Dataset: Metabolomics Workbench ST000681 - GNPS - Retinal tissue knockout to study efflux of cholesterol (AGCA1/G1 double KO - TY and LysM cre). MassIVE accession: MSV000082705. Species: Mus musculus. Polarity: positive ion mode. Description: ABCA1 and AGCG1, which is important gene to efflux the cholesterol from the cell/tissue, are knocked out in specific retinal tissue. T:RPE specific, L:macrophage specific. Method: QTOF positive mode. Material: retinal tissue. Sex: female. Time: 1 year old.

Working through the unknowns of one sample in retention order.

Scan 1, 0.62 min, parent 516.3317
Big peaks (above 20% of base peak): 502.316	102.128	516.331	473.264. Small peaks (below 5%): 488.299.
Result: Formula candidates: C30H46NO6+ (score 0.74, explains 73%). If C30H46NO6+: main product ions: 502.316 C29H44NO6+, 102.128 C6H16N+. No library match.

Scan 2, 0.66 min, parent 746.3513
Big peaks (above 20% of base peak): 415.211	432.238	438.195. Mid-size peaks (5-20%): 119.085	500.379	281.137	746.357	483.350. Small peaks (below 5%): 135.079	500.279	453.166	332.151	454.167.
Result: Fragments with one fitting formula: 119.085 C9H11+. Formula candidates: C35H57NO14P+ (score 0.25, explains 100%). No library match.

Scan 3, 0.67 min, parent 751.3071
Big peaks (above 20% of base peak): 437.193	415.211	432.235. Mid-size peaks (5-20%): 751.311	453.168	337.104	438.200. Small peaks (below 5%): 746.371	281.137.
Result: Formula candidates: C39H47N2O13+ (score 0.09, explains 92%). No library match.

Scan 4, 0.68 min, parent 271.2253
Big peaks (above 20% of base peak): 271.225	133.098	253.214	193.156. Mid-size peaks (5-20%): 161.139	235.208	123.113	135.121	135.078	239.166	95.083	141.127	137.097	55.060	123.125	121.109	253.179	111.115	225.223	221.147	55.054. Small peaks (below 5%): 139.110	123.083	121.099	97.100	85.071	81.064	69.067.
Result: Best ion formula, uncertain: C16H31O3+. A better scan would help confirm this.

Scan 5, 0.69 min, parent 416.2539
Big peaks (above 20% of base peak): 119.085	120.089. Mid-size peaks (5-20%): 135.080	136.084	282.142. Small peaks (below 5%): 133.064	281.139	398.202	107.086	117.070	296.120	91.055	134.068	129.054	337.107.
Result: Fragments with one fitting formula: 135.080 C9H11O+, 119.085 C9H11+. Formula candidates: C23H34N3O4+ (score 0.26, explains 81%). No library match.

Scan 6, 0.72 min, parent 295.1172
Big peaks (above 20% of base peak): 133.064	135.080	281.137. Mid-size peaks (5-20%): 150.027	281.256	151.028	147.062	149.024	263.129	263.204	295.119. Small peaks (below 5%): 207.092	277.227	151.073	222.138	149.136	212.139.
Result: Mass differences fit C6H10O5 to 133.064. Fragments with one fitting formula: 135.080 C9H11O+. Formula: undetermined. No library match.

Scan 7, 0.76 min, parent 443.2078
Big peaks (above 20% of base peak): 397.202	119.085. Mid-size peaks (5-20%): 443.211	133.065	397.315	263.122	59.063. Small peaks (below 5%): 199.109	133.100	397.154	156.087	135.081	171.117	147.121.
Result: Best ion formula, uncertain: C26H27N4O3+. Confidence 0.57.
Peaks: m/z 443.211 C26H27N4O3+ precursor; m/z 397.202 C25H25N4O+; m/z 397.154 C25H21N2O3+; m/z 133.065 C9H9O+; m/z 119.085 C9H11+

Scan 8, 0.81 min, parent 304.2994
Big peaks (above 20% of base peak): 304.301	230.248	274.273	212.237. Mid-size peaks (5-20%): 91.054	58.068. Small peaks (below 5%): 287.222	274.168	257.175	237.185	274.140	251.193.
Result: Best ion formula, uncertain: C21H38N+.

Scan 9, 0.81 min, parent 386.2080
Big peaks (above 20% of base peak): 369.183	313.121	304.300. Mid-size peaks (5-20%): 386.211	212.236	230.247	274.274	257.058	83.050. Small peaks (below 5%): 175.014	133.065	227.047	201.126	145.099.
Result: Best ion formula, uncertain: C19H33NO5P+. Confidence 0.57.
Peaks: m/z 386.211 C19H33NO5P+ precursor; m/z 369.183 C19H30O5P+; m/z 313.121 C15H22O5P+; m/z 257.058 C11H14O5P+; m/z 212.236 C14H30N+; m/z 83.050 C5H7O+

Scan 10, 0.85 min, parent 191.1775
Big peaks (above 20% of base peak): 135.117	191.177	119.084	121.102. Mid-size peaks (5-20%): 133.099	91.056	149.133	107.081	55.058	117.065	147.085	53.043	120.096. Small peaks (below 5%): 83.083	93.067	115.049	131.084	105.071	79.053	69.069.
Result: Formula: undetermined. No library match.

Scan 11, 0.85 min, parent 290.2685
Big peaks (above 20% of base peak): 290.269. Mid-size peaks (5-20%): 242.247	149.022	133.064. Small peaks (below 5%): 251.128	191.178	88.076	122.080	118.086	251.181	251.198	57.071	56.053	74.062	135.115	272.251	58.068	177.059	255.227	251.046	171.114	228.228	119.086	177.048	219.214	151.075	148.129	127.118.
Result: Best ion formula, uncertain: C16H36NO3+.

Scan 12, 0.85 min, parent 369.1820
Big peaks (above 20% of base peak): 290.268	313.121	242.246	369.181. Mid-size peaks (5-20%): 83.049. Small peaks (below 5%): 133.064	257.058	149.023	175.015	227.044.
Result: Best ion formula, uncertain: C21H25N2O4+. A better scan would help confirm this. Much of the strong signal is not assigned to this ion.

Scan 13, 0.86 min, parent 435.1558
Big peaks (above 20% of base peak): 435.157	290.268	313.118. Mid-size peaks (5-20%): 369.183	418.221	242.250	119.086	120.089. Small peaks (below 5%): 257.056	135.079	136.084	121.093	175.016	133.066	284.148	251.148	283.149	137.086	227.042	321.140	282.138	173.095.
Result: Best ion formula, uncertain: C24H28KO5+. Another ion of the same compound would help confirm this.

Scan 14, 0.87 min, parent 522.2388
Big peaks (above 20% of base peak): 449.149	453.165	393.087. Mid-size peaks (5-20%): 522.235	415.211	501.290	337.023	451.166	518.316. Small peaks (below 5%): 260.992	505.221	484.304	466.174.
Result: Formula candidates: C32H32N3O4+ (score 0.11, explains 73%). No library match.

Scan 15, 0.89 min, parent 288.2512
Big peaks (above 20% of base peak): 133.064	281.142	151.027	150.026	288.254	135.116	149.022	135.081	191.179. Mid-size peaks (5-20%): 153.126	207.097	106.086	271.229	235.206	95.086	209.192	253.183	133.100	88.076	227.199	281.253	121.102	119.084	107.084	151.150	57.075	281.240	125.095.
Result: Fragments with one fitting formula: 88.076 C4H10NO+. Formula: undetermined. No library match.

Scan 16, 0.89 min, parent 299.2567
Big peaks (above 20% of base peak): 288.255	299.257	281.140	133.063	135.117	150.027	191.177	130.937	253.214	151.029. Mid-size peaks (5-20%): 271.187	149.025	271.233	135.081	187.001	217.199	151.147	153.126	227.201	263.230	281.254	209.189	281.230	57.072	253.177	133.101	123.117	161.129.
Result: Best ion formula, uncertain: C18H35O3+. A better scan would help confirm this. Much of the strong signal is not assigned to this ion.

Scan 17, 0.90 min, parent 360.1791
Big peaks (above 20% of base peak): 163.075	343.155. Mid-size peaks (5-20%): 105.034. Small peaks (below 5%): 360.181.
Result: Tentatively Di(propylene glycol) dibenzoate, CC(COCC(C)OC(=O)c1ccccc1)OC(=O)c1ccccc1 or a related isomer (C20H22O5, [M+NH4]+). Confidence 0.58.
Peaks: m/z 360.181 C20H26NO5+ precursor; m/z 343.155 C20H23O5+; m/z 163.075 C10H11O2+; m/z 105.034 C7H5O+
Chance of each structure for C20H22O5 [M+NH4]+: Di(propylene glycol) dibenzoate, CC(COCC(C)OC(=O)c1ccccc1)OC(=O)c1ccccc1: 40%; 3-(3-benzoyloxypropoxy)propyl benzoate, O=C(OCCCOCCCOC(=O)c1ccccc1)c1ccccc1: 8%; 2-(2-benzoyloxypropoxy)propyl benzoate, CC(COC(=O)c1ccccc1)OCC(C)OC(=O)c1ccccc1: 4%; 2-(1-benzoyloxypropan-2-yloxy)propyl benzoate, CC(COC(=O)c1ccccc1)OC(C)COC(=O)c1ccccc1: 3%; not listed: 45%

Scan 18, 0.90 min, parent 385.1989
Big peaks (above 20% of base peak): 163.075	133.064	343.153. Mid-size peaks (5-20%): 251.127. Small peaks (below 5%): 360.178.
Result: Formula candidates: C23H29O5+ (score 0.23, explains 90%). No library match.

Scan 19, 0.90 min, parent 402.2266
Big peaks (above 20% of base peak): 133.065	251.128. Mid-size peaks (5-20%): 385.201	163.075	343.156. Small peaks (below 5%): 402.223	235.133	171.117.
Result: Best ion formula, uncertain: C23H32NO5+. Confidence 0.67.
Peaks: m/z 402.223 C23H32NO5+ precursor; m/z 385.201 C23H29O5+; m/z 251.128 C14H19O4+; m/z 163.075 C10H11O2+; m/z 133.065 C9H9O+
